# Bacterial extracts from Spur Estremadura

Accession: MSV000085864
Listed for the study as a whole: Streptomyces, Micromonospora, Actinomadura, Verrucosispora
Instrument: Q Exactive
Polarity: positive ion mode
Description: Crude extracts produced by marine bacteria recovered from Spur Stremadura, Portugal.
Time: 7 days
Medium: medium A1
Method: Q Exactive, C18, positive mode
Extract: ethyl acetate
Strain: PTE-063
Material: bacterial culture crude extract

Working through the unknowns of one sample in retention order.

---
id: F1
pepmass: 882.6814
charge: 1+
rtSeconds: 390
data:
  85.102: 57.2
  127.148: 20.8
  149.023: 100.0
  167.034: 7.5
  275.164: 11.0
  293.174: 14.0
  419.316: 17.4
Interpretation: By mass alone: 127.148 C9H19+, 85.102 C6H13+. Formula: undetermined. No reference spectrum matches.

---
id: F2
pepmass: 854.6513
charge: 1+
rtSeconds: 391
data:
  85.102: 49.0  # C6H13+
  127.148: 12.1  # C9H19+
  149.023: 100.0  # C8H5O3+
  167.034: 6.4  # C8H7O4+
  275.164: 6.7  # C17H23O3+
  293.174: 7.4  # C17H25O4+
  419.315: 6.9  # C26H43O4+
Interpretation: Ion C52H88NO8+, likely [2M+NH4]+ of C26H42O4; structure open. Another ion of the same compound would help confirm this. Confidence 0.76.

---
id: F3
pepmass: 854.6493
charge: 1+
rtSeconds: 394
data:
  85.102: 44.6  # C6H13+
  127.148: 10.9  # C9H19+
  149.023: 100.0  # C8H5O3+
  167.034: 5.1  # C8H7O4+
  275.164: 7.1  # C17H23O3+
  293.174: 6.4  # C17H25O4+
  419.315: 6.0  # C26H43O4+
Interpretation: Ion formula probably C52H88NO8+. Another ion of the same compound would help confirm this. Confidence 0.74.

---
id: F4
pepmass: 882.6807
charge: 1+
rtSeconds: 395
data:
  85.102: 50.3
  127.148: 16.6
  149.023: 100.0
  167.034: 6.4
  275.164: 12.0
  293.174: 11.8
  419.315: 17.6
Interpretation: By mass alone: 127.148 C9H19+, 85.102 C6H13+. Formula: undetermined. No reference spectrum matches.

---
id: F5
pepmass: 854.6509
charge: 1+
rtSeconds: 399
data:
  85.102: 46.1  # C6H13+
  127.148: 11.3  # C9H19+
  149.023: 100.0  # C8H5O3+
  167.034: 4.8  # C8H7O4+
  275.163: 7.1  # C17H23O3+
  293.175: 6.7  # C17H25O4+
  419.315: 5.6  # C26H43O4+
Interpretation: Ion C52H88NO8+, likely [2M+NH4]+ of C26H42O4; structure open. Likely class: Benzene and substituted derivatives. Another ion of the same compound would help confirm this. Confidence 0.79.

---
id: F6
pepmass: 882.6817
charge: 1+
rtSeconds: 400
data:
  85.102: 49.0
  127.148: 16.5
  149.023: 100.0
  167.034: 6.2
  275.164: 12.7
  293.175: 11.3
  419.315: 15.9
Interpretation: By mass alone: 127.148 C9H19+, 85.102 C6H13+. Formula: undetermined. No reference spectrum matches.

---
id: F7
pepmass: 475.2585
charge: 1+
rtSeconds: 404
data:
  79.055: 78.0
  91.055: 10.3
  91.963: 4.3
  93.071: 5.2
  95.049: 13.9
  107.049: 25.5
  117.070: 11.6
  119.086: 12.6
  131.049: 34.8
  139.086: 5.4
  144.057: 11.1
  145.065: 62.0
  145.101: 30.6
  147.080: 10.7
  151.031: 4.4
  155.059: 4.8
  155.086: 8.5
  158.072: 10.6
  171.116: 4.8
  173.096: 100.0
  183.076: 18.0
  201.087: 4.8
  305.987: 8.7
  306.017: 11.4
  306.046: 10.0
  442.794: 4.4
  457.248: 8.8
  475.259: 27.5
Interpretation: Ranked ion formulas (unconfirmed): C29H35N2O4+ (83% of fragment height). If right, neutral C29H34N2O4, [M+H]+. Assuming C29H35N2O4+: fragments: 457.248 C29H33N2O3+, 201.087 C8H13N2O4+, 183.076 C8H11N2O3+, 173.096 C12H13O+, 155.086 C12H11+, 147.080 C10H11O+, 145.101 C11H13+, 145.065 C10H9O+, 131.049 C9H7O+, 119.086 C9H11+, 117.070 C9H9+, 107.049 C7H7O+, 95.049 C6H7O+, 93.071 C7H9+, 91.055 C7H7+, 79.055 C6H7+. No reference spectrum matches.

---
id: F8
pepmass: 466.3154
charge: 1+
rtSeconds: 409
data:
  85.102: 47.1  # C6H13+
  86.105: 11.7
  93.071: 6.9  # C7H9+
  111.081: 100.0  # C7H11O+
  127.149: 11.5  # C9H19+
  149.023: 63.3  # C8H5O3+
  150.027: 27.8
  151.029: 13.0
  167.034: 6.0  # C8H7O4+
  305.975: 2.5
  306.008: 6.1
  306.038: 6.2
  403.247: 11.3  # C24H35O5+
  405.923: 2.5
Interpretation: Ion C26H44NO6+, likely [M+NH4]+ of C26H40O6; structure open. Confidence 0.70.

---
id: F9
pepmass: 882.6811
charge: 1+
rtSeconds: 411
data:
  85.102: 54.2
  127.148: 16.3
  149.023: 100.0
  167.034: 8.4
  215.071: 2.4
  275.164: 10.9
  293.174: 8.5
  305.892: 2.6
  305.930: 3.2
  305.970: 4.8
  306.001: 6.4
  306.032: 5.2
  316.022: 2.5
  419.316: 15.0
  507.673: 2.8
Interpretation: By mass alone: 127.148 C9H19+, 85.102 C6H13+. Formula: undetermined. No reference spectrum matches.

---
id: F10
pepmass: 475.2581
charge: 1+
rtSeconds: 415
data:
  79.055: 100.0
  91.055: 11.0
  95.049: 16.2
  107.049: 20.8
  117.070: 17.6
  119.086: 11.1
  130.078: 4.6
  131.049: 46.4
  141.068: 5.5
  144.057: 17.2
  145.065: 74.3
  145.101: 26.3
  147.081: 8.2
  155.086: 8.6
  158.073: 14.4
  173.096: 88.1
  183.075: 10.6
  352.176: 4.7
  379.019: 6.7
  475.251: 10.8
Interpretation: By mass alone: 155.086 C12H11+, 145.101 C11H13+, 119.086 C9H11+, 117.070 C9H9+, 107.049 C7H7O+, 95.049 C6H7O+, 91.055 C7H7+, 79.055 C6H7+. Formula: undetermined. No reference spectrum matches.

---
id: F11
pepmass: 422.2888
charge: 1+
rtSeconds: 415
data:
  85.065: 100.0  # C5H9O+
  85.102: 19.9  # C6H13+
  86.105: 7.0
  90.977: 7.3
  112.922: 4.5
  113.096: 11.4  # C7H13O+
  149.023: 24.3  # C8H5O3+
  150.027: 18.1
  151.028: 15.6
  152.032: 7.4
  161.085: 5.5
  169.811: 4.6
  205.036: 5.2
  305.990: 12.1
  306.019: 11.5
  312.259: 5.3
  312.881: 5.2
  377.325: 6.5
Interpretation: Ion formula probably C24H40NO5+. This scan alone may not settle the call. Confidence 0.67.

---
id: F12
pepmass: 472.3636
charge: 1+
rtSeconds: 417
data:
  87.045: 100.0  # C4H7O2+
  95.086: 2.4
  139.938: 2.4
  149.008: 2.0
  157.921: 2.2
  200.952: 6.3
  216.123: 28.2  # C10H18NO4+
  283.263: 87.6  # C18H35O2+
  283.311: 3.4
  412.343: 10.6  # C24H46NO4+
  472.362: 54.6  # C26H50NO6+ (precursor)
Interpretation: Ion C26H50NO6+, likely [M+H]+ of C26H49NO6; structure open. Confidence 0.88.
Ranked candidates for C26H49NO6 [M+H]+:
  CCCCCCCCCCCCCCCC(=O)OCCN(CCOC(C)=O)CCOC(C)=O (in silico): 17%
  not listed: 83%

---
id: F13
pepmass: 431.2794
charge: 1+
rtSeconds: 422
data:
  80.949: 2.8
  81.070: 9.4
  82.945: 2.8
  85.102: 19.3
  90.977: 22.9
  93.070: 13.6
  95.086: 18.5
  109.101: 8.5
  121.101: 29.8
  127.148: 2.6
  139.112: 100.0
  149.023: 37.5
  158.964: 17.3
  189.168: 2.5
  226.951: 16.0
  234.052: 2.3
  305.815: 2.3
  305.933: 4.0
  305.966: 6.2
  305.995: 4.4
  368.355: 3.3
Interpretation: Ranked ion formulas (unconfirmed): C26H39O5+ (60% of fragment height). If right, neutral C26H38O5, [M+H]+. Assuming C26H39O5+: main product ions: 149.023 C8H5O3+, 139.112 C9H15O+, 121.101 C9H13+, 109.101 C8H13+, 95.086 C7H11+, 93.070 C7H9+, 85.102 C6H13+, 81.070 C6H9+. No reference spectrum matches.

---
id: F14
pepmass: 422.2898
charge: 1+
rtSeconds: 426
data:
  85.065: 6.8  # C5H9O+
  85.102: 26.1  # C6H13+
  89.061: 2.4
  95.086: 7.2  # C7H11+
  109.102: 3.3
  113.096: 100.0  # C7H13O+
  127.112: 8.9  # C8H15O+
  127.148: 2.2
  133.086: 2.9
  149.023: 39.3  # C8H5O3+
  195.123: 3.8
Interpretation: Ion formula probably C24H40NO5+. This scan alone may not settle the call. Confidence 0.85.

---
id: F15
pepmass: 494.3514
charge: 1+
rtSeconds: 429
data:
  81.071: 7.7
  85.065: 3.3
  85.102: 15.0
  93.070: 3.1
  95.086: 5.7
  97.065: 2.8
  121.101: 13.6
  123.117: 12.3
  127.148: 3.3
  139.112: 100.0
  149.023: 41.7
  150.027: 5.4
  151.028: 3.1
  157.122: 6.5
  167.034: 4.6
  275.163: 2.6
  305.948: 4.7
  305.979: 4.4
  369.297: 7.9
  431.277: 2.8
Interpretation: By mass alone: 123.117 C9H15+, 121.101 C9H13+, 95.086 C7H11+, 85.102 C6H13+, 81.071 C6H9+. Formula: undetermined. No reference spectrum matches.

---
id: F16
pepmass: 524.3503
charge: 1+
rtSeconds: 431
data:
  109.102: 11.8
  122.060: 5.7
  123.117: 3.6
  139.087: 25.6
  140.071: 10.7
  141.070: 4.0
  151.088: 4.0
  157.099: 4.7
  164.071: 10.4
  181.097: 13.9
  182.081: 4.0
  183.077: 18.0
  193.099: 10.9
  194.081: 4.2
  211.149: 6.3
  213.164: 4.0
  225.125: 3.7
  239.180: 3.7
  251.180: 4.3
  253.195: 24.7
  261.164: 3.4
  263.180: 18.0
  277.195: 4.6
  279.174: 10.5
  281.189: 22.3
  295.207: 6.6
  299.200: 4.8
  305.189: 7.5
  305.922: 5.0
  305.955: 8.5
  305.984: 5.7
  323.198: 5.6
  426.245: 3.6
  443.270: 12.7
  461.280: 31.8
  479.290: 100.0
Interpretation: By mass alone: 140.071 C7H10NO2+, 109.102 C8H13+. Formula: undetermined. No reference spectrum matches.
